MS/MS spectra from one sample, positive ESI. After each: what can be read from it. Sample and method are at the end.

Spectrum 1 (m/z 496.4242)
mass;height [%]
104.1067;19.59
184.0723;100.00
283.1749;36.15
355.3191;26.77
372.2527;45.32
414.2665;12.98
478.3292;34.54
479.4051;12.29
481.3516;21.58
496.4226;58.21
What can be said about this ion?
Low-mass fragments fit 104.1067 C5H14NO+. Commonly read as 104.1067 (choline), though other structures fit. No formula scored well. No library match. Observed at 176 s.

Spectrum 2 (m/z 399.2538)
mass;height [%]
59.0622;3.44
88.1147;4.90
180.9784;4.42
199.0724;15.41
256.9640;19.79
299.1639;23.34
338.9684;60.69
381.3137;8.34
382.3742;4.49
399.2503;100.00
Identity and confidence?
Ion formula probably C18H40O7P+. Observed at 165 s.

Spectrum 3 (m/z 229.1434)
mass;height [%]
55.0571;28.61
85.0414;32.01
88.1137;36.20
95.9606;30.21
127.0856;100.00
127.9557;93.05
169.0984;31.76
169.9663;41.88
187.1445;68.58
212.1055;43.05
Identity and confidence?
No formula scored well. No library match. Observed at 182 s.

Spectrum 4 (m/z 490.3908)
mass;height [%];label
55.0550;1.79;C4H7+
83.0861;7.72;C6H11+
100.1128;43.14;C6H14N+
391.2811;3.02;
407.2130;1.94;
447.2877;5.86;
455.3390;3.08;
473.2683;1.57;
473.3328;1.57;
490.3885;100.00;C30H52NO4+ precursor
Identity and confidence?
Ion formula probably C30H52NO4+. A better scan would help confirm this. Observed at 175 s.

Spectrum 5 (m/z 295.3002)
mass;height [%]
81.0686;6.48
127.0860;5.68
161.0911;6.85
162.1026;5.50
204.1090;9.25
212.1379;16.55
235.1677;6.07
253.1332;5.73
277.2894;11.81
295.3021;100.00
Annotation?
Losses from the precursor: H2O to 277.2894. No formula scored well. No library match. Observed at 161 s.

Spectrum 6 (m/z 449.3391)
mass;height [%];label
59.0623;42.02;
104.9926;6.83;
315.2289;3.81;
367.2830;100.00;C22H39O4+ (C4H6N2 lost)
389.2591;33.52;C23H35NO4+•
407.2666;3.89;
449.3376;79.64;C26H45N2O4+ precursor
What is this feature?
Ion formula probably C26H45N2O4+. This ion alone may not settle the call. Observed at 186 s.

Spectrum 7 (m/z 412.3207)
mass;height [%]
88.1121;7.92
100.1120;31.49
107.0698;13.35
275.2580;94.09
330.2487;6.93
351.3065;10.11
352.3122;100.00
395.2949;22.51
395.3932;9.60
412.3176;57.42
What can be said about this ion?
Losses from the precursor: NH3 to 395.2949. Low-mass fragments fit 107.0698 C4H11O3+, 100.1120 C6H14N+, 88.1121 C5H14N+. No formula scored well. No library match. Observed at 185 s.

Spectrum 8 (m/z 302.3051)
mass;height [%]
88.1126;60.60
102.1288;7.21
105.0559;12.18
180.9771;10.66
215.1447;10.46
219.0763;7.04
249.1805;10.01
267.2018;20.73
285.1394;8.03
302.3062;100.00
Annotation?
Ion formula probably C18H40NO2+. Observed at 189 s.

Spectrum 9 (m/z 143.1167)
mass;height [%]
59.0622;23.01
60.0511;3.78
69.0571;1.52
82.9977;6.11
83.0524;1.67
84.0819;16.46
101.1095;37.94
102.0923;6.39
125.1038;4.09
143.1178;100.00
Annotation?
No formula scored well. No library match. Observed at 161 s.

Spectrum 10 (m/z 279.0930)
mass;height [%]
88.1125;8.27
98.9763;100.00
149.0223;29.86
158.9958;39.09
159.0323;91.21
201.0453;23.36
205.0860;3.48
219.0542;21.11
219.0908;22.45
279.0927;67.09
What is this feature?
Reads as metal adduct ion. Observed at 166 s.

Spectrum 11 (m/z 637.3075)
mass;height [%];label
337.0234;4.97;C11H15O8P2+
393.0872;4.66;C15H23O8P2+
469.1228;2.53;
525.1822;14.90;C25H35O8P2+ (C8H16 lost)
581.2440;49.07;C29H43O8P2+ (C4H8 lost)
637.3063;100.00;C33H51O8P2+ precursor
What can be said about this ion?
Ion formula probably C33H51O8P2+. This ion alone may not settle the call. Observed at 157 s.

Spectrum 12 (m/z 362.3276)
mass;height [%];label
57.0721;3.40;
71.0869;3.42;
95.0858;3.67;
253.2521;23.68;C17H33O+ (C3H11NO3 lost)
271.2625;5.47;C17H35O2+ (C3H9NO2 lost)
327.2897;100.00;C20H39O3+ (H2O + NH3 lost)
345.3005;56.84;C20H41O4+ (NH3 lost)
362.3265;14.59;C20H44NO4+ precursor
What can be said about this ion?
Likely the lipid MG 17:0 (C20H40O4, [M+NH4]+). Observed at 185 s.

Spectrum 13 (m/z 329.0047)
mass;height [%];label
98.9848;99.17;C2H4KO2+
174.9917;35.35;C6H4KN2O2+ (C4H10O2S2 lost)
176.9871;21.91;
183.0707;5.68;
251.0020;20.72;C9H10KNO3S+•
252.9967;34.55;
269.2872;7.02;
311.3064;5.70;
312.1533;4.71;
329.0048;100.00;C10H14KN2O4S2+ precursor
Identity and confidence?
Ion formula probably C10H14KN2O4S2+. The call may need more than this one scan. Observed at 164 s.
Possible structures for C10H14N2O4S2 [M+K]+ (probability): sultiame, NS(=O)(=O)c1ccc(N2CCCCS2(=O)=O)cc1, p=0.32; not listed, p=0.68

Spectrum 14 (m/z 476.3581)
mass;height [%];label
117.0534;5.73;
295.1966;3.21;
296.1986;6.83;
339.2882;16.97;C21H39O3+ (C4H11NO4 lost)
381.3013;100.00;C23H41O4+ (C2H9NO3 lost)
399.3096;7.72;C23H43O5+ (C2H7NO2 lost)
441.3212;30.81;C25H45O6+ (H2O + NH3 lost)
459.3359;10.55;
476.3604;15.97;C25H50NO7+ precursor
What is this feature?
Ion formula probably C25H50NO7+. Observed at 135 s.

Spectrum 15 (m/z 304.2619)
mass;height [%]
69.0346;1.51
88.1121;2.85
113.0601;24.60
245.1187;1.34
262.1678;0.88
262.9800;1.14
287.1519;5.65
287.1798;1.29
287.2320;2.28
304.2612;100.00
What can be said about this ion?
Composition C18H35NNaO+; not identified further. This ion alone may not settle the call. Observed at 159 s.

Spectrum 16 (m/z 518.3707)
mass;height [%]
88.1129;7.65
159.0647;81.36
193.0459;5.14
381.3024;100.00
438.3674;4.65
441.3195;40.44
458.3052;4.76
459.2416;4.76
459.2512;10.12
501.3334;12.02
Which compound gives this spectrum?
Low-mass fragments fit 88.1129 C5H14N+. Ranked ion formulas (unconfirmed): C27H52NO8+ 0.29. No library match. Observed at 176 s.

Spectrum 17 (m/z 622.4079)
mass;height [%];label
104.1063;0.98;C5H14NO+
125.0006;0.75;
184.0731;20.09;C5H15NO4P+
503.2384;1.08;
535.3644;0.86;
562.2121;1.05;
562.3359;1.58;
587.5004;1.44;
605.4296;1.28;
622.4078;100.00;C31H61NO9P+ precursor
Annotation?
Likely the lipid PC 23:1;O (C31H60NO9P, [M+H]+). Observed at 173 s.

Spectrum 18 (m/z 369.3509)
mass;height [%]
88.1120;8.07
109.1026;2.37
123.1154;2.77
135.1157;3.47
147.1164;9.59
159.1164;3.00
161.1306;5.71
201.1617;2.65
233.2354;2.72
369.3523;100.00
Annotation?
Composition C27H45+; not identified further. A better scan would help confirm this. Observed at 169 s.

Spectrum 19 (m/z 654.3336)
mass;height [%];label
525.1800;9.67;C25H35O8P2+ (C8H19N lost)
581.2443;35.77;C29H43O8P2+ (C4H11N lost)
637.3068;100.00;C33H51O8P2+ (NH3 lost)
654.3348;22.79;C33H54NO8P2+ precursor
What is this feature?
Ion formula probably C33H54NO8P2+. Observed at 158 s.
Possible structures for C33H50O8P2 [M+NH4]+ (probability): CC(C)(C)c1ccc(OP2(=O)OCC3(CO2)COP(=O)(Oc2ccc(C(C)(C)C)cc2C(C)(C)C)OC3)c(C(C)(C)C)c1, p=0.38; not listed, p=0.62

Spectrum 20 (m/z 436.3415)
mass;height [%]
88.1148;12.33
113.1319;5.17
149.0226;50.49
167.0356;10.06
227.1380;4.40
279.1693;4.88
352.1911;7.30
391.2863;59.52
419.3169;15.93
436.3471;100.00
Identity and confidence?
Losses from the precursor: NH3 to 419.3169. Low-mass fragments fit 113.1319 C8H17+. No formula scored well. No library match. Observed at 162 s.

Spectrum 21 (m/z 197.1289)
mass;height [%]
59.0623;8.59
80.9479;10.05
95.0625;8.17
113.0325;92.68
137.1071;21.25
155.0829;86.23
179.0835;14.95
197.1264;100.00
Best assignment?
Losses from the precursor: C3H6 to 155.0829, C2H4O2 to 137.1071. Low-mass fragments fit 137.1071 C8H13N2+. No formula scored well. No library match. Observed at 174 s.

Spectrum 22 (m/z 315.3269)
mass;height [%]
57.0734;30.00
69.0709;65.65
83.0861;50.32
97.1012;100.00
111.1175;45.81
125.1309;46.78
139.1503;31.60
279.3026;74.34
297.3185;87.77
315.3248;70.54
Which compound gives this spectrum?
Low-mass fragments fit 111.1175 C8H15+, 97.1012 C7H13+, 83.0861 C6H11+, 69.0709 C5H9+. No formula scored well. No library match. Observed at 156 s.

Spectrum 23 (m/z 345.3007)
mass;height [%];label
57.0718;5.41;
71.0875;4.32;
95.0858;4.32;C7H11+
181.0150;5.16;
253.2523;23.24;C17H33O+ (C3H8O3 lost)
262.9828;3.18;
271.2625;7.65;C17H35O2+ (C3H6O2 lost)
327.2891;100.00;C20H39O3+ (H2O lost)
328.0822;24.41;
345.3009;36.79;C20H41O4+ precursor
Annotation?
C20H41O4+; most likely C20H40O4 as [M+H]+. No structure assigned. A better scan would help confirm this. Observed at 184 s.

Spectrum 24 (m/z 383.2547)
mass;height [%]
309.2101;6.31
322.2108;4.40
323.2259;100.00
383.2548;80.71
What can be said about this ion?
Ion formula probably C20H40KO4+. This ion alone may not settle the call. Observed at 187 s.

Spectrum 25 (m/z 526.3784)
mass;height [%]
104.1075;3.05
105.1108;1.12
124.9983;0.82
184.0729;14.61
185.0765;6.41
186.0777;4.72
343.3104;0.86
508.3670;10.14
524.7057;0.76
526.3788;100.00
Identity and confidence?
Ion formula probably C26H55NO7P+. What was isolated is the M+2 isotope of that ion. Observed at 136 s.

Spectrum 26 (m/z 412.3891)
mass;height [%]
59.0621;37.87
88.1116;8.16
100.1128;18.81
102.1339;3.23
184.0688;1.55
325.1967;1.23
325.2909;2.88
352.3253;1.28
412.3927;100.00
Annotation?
Low-mass fragments fit 100.1128 C6H14N+, 88.1116 C5H14N+. No formula scored well. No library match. Observed at 157 s.

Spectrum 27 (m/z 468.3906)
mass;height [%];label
89.0595;6.42;
133.0858;10.58;
177.1129;5.63;
283.1751;59.23;C12H27O7+ (C12H27N lost)
425.3056;2.75;
450.3305;3.19;
451.3624;17.75;C24H51O7+ (NH3 lost)
468.3900;100.00;C24H54NO7+ precursor
Which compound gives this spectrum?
[M+NH4]+ of C24H50O7; a weak lead is Hexaethylene glycol monododecyl ether, CCCCCCCCCCCCOCCOCCOCCOCCOCCOCCO or something close to it. Observed at 175 s.
Possible structures for C24H50O7 [M+NH4]+ (probability): Hexaethylene glycol monododecyl ether, CCCCCCCCCCCCOCCOCCOCCOCCOCCOCCO, p=0.27; CCCCCCCCCCC(C)OCCOCCOCCOCCOCCOCCO (in silico), p=0.04; CCCCCCCC(CCCC)OCCOCCOCCOCCOCCOCCO, p=0.03; not listed, p=0.66

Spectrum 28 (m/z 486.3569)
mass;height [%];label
88.1116;46.17;C5H14N+
323.2326;9.67;
366.2901;25.24;
399.2487;6.65;C23H36NaO4+ (C5H13N lost)
426.2308;15.87;
426.2588;9.52;
426.3432;7.93;
427.3077;7.42;C25H42NNaO3+•
450.2689;10.87;
486.3536;100.00;C28H49NNaO4+ precursor
Which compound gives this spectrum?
Ion formula probably C28H49NNaO4+. This ion alone may not settle the call. Observed at 186 s.

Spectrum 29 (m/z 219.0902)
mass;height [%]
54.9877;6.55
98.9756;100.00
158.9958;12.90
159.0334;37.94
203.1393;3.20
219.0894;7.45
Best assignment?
Reads as metal adduct ion. Observed at 174 s.

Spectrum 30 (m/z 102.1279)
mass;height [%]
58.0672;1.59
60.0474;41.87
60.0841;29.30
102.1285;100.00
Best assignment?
Ion formula probably C6H16N+. Observed at 156 s.

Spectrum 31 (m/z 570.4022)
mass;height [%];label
377.3417;100.00;C25H45O2+ (C6H11NO6 lost)
401.3407;6.13;C27H45O2+ (C4H11NO6 lost)
442.3475;4.02;
517.3522;15.71;C31H49O6+ (2 H2O + NH3 lost)
553.3736;9.50;C31H53O8+ (NH3 lost)
570.4038;40.75;C31H56NO8+ precursor
What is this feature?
[M+NH4]+ of C31H52O8; a weak lead is CCCCCCCCCCCCCCCCCCCc1cc(O)cc(OC2OC(C(=O)O)C(O)C(O)C2O)c1 or something close to it. Observed at 173 s.
Possible structures for C31H52O8 [M+NH4]+ (probability): CCCCCCCCCCCCCCCCCCCc1cc(O)cc(OC2OC(C(=O)O)C(O)C(O)C2O)c1, p=0.70; not listed, p=0.30

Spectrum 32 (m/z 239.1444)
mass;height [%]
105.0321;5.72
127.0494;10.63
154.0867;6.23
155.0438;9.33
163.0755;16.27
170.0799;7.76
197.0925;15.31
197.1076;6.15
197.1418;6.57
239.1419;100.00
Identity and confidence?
No formula scored well. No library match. Observed at 172 s.

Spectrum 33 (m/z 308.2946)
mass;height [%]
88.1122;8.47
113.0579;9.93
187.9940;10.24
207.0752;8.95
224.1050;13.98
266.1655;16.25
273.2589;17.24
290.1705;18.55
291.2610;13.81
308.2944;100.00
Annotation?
Ion formula probably C20H38NO+. A better scan would help confirm this. Observed at 177 s.

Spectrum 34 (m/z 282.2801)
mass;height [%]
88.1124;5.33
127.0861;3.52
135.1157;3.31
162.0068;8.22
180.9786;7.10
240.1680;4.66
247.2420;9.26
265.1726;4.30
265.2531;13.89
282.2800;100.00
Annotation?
Composition C18H36NO+; not identified further. Observed at 154 s.

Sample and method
Organism or sample type: Rattus norvegicus
Method: RP LC-QTOF
Material: plasma
Dataset: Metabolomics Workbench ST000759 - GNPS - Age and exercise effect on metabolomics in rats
